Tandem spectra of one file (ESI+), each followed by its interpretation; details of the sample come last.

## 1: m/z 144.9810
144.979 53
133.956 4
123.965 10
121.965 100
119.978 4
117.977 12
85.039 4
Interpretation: Reads as inorganic or metal-containing ion. Estimated probability 0.80. Elutes at 13.2 min.

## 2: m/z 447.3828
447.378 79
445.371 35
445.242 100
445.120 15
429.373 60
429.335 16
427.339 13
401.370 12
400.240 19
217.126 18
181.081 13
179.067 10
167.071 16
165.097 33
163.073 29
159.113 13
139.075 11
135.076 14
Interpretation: Neutral losses: H2O to 429.373. Tentative composition C29H51O3+. Elutes at 13.2 min.

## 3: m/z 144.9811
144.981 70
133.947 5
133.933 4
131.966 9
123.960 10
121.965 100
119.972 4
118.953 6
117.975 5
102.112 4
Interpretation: Reads as inorganic or metal-containing ion. Estimated probability 0.80. Elutes at 13.2 min.

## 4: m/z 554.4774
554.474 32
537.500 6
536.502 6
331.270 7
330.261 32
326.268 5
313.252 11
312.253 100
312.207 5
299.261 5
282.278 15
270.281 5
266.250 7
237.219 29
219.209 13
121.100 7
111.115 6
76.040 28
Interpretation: [M+H]+ of C33H63NO5; a weak lead is CC(C)CCCCCCCCCCCC(=O)OC(CCCCCCCCCCC(C)C)CC(=O)NCC(=O)O or something close to it. Estimated probability 0.52. Elutes at 13.3 min.
Candidates for C33H63NO5 [M+H]+, with the chance of each: 17% Topostin B-553, CCCCCCCCCCCCCC(CC(=O)NCC(=O)O)OC(=O)CCCCCCCCCCCC(C)C; 14% CC(C)CCCCCCCCCCCC(=O)OC(CCCCCCCCCCC(C)C)CC(=O)NCC(=O)O; 69% something else

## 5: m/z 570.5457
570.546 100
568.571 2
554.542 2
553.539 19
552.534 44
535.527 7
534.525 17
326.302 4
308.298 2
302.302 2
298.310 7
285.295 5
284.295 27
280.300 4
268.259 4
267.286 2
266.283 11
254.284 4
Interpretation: Neutral losses: H2O to 552.534, 2 H2O to 534.525. A weak lead: Cer 35:0;O3, C35H71NO4, [M+H]+. Estimated probability 0.51. Elutes at 13.3 min.

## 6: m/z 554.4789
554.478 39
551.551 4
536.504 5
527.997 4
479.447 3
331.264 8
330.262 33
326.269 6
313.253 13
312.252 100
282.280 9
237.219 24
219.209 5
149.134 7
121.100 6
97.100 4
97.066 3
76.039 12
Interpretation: [M+H]+ of C33H63NO5; a weak lead is CC(C)CCCCCCCCCCCC(=O)OC(CCCCCCCCCCC(C)C)CC(=O)NCC(=O)O or something close to it. Estimated probability 0.52. Elutes at 13.3 min.
Candidates for C33H63NO5 [M+H]+, with the chance of each: 17% Topostin B-553, CCCCCCCCCCCCCC(CC(=O)NCC(=O)O)OC(=O)CCCCCCCCCCCC(C)C; 14% CC(C)CCCCCCCCCCCC(=O)OC(CCCCCCCCCCC(C)C)CC(=O)NCC(=O)O; 69% something else

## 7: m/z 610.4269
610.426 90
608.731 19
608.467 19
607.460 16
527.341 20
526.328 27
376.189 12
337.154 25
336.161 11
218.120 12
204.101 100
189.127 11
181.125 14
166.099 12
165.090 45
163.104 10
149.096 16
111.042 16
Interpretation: Formula: undetermined. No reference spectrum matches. Elutes at 13.3 min.

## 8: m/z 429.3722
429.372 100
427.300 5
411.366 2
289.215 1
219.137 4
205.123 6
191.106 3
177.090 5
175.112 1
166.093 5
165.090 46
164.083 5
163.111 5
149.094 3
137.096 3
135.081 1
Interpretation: Main product ions: 219.137 C14H19O2+, 177.090 C11H13O2+, 165.090 C10H13O2+, 163.111 C11H15O+. C29H49O2+; most likely C29H48O2 as [M+H]+. No structure assigned. Class: Prenol lipids. Estimated probability 0.73. Elutes at 13.4 min.
Candidates for C29H48O2 [M+H]+, with the chance of each: 30% C=C(C)CCCC(C)CCCC(C)CCCC1(C)CCc2c(C)c(O)c(C)c(C)c2O1; 3% C=C(C)C(CCC(C)CCCC(C)C)CCC1(C)CCc2c(C)c(O)c(C)c(C)c2O1; 67% something else

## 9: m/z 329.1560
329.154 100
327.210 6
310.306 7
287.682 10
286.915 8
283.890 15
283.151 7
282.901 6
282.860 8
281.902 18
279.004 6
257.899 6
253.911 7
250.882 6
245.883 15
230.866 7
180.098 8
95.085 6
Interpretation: Neutral losses: CH2O2 to 283.151. Low-mass fragments fit 95.085 C7H11+. Formula: undetermined. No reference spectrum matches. Elutes at 13.4 min.

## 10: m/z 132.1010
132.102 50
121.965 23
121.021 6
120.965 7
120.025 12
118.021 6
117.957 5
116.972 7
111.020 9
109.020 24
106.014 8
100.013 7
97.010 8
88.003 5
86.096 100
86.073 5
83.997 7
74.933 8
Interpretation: Neutral losses: CH2O2 to 86.096. C6H14NO2+; most likely C6H13NO2 as [M+H]+. No structure assigned. Estimated probability 0.79. Elutes at 13.4 min.
Candidates for C6H13NO2 [M+H]+, with the chance of each: 9% Leucine, CC(C)CC(N)C(=O)O; 4% Isoleucine, CCC(C)C(N)C(=O)O; 87% something else

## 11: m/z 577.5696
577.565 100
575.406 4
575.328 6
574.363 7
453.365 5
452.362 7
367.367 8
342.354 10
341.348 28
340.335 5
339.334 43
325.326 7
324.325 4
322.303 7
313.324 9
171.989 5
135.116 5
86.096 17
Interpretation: Low-mass fragments fit 135.116 C10H15+, 86.096 C5H12N+. Formula: undetermined. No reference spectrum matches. Elutes at 13.4 min.

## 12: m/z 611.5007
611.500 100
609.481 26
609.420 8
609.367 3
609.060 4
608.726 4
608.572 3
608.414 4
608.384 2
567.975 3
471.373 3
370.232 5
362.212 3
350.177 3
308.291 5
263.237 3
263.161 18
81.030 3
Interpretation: Tentative composition C40H67O4+. A better scan would help confirm this. Elutes at 13.5 min.

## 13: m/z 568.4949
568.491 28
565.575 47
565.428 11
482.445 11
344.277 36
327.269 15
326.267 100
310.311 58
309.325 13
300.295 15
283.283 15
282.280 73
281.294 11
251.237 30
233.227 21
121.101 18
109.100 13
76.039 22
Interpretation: Tentative composition C34H66NO5+. A better scan would help confirm this. Elutes at 13.5 min.

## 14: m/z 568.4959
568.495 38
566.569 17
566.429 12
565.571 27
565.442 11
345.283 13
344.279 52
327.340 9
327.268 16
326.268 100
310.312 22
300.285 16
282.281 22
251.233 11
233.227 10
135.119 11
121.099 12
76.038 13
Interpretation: Low-mass fragments fit 76.038 C2H6NO2+. Formula: undetermined. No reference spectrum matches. Elutes at 13.5 min.

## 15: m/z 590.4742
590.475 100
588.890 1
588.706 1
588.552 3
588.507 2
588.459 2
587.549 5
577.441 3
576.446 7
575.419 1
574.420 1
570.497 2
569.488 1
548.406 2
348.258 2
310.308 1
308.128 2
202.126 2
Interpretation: The ion is C34H65NNaO5+. This ion alone may not settle the call. Elutes at 13.5 min.

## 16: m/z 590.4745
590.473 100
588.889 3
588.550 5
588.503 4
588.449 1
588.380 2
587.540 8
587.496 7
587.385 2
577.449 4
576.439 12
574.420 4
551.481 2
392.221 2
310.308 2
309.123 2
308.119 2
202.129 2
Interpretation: The ion is C34H65NNaO5+. This ion alone may not settle the call. Elutes at 13.5 min.

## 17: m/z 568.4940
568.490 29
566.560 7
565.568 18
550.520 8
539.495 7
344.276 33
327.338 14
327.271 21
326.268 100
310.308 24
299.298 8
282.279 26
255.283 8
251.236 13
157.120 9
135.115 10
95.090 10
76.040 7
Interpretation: Tentative composition C34H66NO5+. A better scan would help confirm this. Estimated probability 0.89. Elutes at 13.5 min.

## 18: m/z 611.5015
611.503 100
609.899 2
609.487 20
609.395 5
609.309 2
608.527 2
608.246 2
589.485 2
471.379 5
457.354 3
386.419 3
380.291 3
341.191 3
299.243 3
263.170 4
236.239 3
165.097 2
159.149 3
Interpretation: Tentative composition C40H67O4+. Elutes at 13.6 min.

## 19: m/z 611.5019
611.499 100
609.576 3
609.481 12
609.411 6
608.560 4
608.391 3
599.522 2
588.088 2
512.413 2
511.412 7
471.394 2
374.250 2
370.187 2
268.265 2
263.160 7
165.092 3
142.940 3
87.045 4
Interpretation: Tentative composition C40H67O4+. A better scan would help confirm this. Elutes at 13.6 min.

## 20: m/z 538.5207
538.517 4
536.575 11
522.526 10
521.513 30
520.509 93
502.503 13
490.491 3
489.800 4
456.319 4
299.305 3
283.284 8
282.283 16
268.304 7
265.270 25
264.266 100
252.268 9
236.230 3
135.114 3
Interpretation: Neutral losses: H2O to 520.509. Tentative formulas, best first: C34H68NO3+ (score 0.83, explains 41%). If right, neutral C34H67NO3, [M+H]+. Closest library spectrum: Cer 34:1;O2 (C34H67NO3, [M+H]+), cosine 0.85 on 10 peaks; too weak to name it. Elutes at 13.6 min.

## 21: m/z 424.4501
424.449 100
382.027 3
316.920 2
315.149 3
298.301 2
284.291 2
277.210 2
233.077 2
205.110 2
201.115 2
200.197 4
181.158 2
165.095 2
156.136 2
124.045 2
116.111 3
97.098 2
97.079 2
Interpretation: Tentative composition C28H58NO+. A better scan would help confirm this. Elutes at 13.7 min.

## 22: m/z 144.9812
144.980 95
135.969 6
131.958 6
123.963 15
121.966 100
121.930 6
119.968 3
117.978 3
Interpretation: Reads as inorganic or metal-containing ion. Estimated probability 0.80. Elutes at 13.7 min.

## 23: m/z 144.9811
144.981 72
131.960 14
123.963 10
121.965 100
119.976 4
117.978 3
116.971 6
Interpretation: Reads as inorganic or metal-containing ion. Estimated probability 0.80. Elutes at 13.7 min.

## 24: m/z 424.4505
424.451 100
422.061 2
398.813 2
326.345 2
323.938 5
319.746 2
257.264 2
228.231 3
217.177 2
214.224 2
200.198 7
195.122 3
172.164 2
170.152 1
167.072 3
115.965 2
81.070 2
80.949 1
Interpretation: Tentative composition C28H58NO+. A better scan would help confirm this. Elutes at 13.7 min.

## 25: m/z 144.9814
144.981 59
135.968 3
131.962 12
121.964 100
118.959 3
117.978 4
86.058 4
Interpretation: Reads as inorganic or metal-containing ion. Estimated probability 0.80. Elutes at 13.8 min.

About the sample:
Organism: Mus musculus
Mass spectrometer: maXis
Preparation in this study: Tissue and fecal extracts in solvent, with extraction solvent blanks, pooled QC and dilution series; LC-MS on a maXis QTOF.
Treatment: Streptococcus with saline
Material: feces
Project: CalTech murine model autism study
